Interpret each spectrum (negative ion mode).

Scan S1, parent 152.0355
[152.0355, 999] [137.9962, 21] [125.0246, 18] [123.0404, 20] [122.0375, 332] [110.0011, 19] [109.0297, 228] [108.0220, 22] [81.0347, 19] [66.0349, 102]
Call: Composition C7H6NO3-; not identified further. Energy setting: 27.5.

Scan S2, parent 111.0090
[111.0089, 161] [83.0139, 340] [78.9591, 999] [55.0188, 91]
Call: C5H3O3-; most likely C5H4O3 as [M-H]-. No structure assigned. Much of the strong signal is not assigned to this ion. Energy setting: 27.5.

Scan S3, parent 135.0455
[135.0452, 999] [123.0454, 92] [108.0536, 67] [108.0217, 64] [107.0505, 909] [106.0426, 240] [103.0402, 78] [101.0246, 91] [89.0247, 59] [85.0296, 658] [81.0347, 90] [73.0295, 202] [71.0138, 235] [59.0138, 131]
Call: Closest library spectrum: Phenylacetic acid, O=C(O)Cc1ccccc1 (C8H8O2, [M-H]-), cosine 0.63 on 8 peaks; too weak to name it. Tentative formulas, best first: C8H7O2- 0.68. If right, neutral C8H8O2, [M-H]-. Under C8H7O2-: main product ions: 107.0505 C7H7O-, 85.0296 C4H5O2-, 81.0347 C5H5O-, 71.0138 C3H3O2-, 59.0138 C2H3O2-. Mass differences fit CO to 107.0505. Energy setting: 27.5.

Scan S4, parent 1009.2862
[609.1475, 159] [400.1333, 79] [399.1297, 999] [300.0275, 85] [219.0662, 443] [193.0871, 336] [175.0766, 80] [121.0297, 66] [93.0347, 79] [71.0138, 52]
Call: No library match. No confident formula. By mass alone: 93.0347 C6H5O-, 71.0138 C3H3O2-. Energy setting: 27.5.

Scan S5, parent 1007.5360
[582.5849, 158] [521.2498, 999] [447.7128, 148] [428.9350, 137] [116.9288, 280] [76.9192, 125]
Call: Ion formula probably C50H80N4O15P-. Much of the strong signal is not assigned to this ion. Energy setting: 27.5.

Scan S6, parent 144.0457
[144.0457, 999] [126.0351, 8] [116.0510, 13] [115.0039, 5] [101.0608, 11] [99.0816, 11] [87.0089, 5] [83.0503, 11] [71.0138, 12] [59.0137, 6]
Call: C9H6NO-; most likely C9H7NO as [M-H]-. No structure assigned. Energy setting: 27.5.

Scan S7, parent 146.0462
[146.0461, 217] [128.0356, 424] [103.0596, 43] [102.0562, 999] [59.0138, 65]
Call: Likely glutamic acid, NC(CCC(=O)O)C(=O)O (C5H9NO4, [M-H]-). Class: Carboxylic acids and derivatives. (p = 0.86). Energy setting: 27.5.
Annotated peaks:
59.0138: C2H3O2- acetate or sugar cross-ring ion
102.0562: C4H8NO2-
128.0356: C5H6NO3-
146.0461: C5H8NO4- precursor
Chance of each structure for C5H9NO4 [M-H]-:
glutamic acid, NC(CCC(=O)O)C(=O)O: 86%
none of these: 14%

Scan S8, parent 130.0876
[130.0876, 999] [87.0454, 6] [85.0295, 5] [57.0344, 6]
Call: C6H12NO2-; most likely C6H13NO2 as [M-H]-. No structure assigned. (p = 0.81). Energy setting: 27.5.
Annotated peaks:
57.0344: C3H5O-
85.0295: C4H5O2-
87.0454: C4H7O2-
130.0876: C6H12NO2- precursor

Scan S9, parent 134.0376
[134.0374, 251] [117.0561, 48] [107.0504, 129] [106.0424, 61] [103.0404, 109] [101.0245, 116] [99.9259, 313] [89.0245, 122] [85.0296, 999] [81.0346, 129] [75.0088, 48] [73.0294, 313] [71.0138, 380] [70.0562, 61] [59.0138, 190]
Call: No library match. No confident formula. By mass alone: 81.0346 C5H5O-. Energy setting: 27.5.

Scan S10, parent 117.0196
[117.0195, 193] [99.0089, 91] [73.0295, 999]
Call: Likely Succinic acid, O=C(O)CCC(=O)O (C4H6O4, [M-H]-). (p = 0.73). Energy setting: 27.5.
Annotated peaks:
73.0295: C3H5O2-
99.0089: C4H3O3-
117.0195: C4H5O4- precursor
Chance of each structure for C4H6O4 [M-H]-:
Succinic acid, O=C(O)CCC(=O)O: 73%
none of these: 27%

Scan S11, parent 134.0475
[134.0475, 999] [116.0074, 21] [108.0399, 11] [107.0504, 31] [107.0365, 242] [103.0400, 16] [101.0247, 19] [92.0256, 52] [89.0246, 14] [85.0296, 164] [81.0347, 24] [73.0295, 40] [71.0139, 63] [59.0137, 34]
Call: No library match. No confident formula. Mass differences fit HCN to 107.0365. By mass alone: 107.0365 C4H3N4-, 103.0400 C4H7O3-, 101.0247 C4H5O3-, 92.0256 C4H2N3-, 89.0246 C3H5O3-, 85.0296 C4H5O2-, 81.0347 C5H5O-, 73.0295 C3H5O2-, 71.0139 C3H3O2-, 59.0137 C2H3O2-. Energy setting: 27.5.

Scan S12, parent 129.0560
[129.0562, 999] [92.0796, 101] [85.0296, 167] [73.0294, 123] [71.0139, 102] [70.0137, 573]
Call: Ion formula probably C6H9O3-. Energy setting: 27.5.

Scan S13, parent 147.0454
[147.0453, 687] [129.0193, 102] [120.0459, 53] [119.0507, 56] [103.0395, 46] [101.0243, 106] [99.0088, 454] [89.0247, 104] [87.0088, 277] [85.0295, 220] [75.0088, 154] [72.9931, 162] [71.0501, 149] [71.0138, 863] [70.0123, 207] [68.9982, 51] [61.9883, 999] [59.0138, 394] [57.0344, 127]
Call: Composition C9H7O2-; not identified further. Energy setting: 27.5.

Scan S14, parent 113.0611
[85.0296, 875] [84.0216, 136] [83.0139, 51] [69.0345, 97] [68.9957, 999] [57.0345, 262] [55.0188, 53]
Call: C6H9O2-; most likely C6H10O2 as [M-H]-. No structure assigned. (p = 1.00). Energy setting: 27.5.
Annotated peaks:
55.0188: C3H3O-
57.0345: C3H5O-
69.0345: C4H5O-
83.0139: C4H3O2-
85.0296: C4H5O2-
Chance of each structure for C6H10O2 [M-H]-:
Ethyl methacrylate, C=C(C)C(=O)OCC: 44%
Ethyl crotonate, CC=CC(=O)OCC: 10%
2-Hexenoic acid, CCCC=CC(=O)O: 9%
3-ethoxy-2-methylprop-2-enal, CCOC=C(C)C=O: 7%
none of these: 30%

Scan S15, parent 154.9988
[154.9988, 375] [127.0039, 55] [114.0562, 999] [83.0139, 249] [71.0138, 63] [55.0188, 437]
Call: C6H3O5-; most likely C6H4O5 as [M-H]-. No structure assigned. Energy setting: 27.5.

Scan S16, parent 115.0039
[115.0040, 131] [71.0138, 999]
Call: C4H3O4-; most likely C4H4O4 as [M-H]-. No structure assigned. (p = 0.83). Energy setting: 27.5.
Annotated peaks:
71.0138: C3H3O2-
115.0040: C4H3O4- precursor
Chance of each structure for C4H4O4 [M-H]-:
Fumaric acid, O=C(O)C=CC(=O)O: 48%
2-oxooxetane-3-carboxylic acid, O=C(O)C1COC1=O: 9%
3-hydroxy-4-oxobut-2-enoic acid, O=CC(O)=CC(=O)O: 5%
none of these: 38%

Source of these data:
Source given for the study: Coriandrum sativum
MS platform: Q Exactive
Study: Reference metabolome of Coriandrum sativum, several tissues, redundant spectra removed
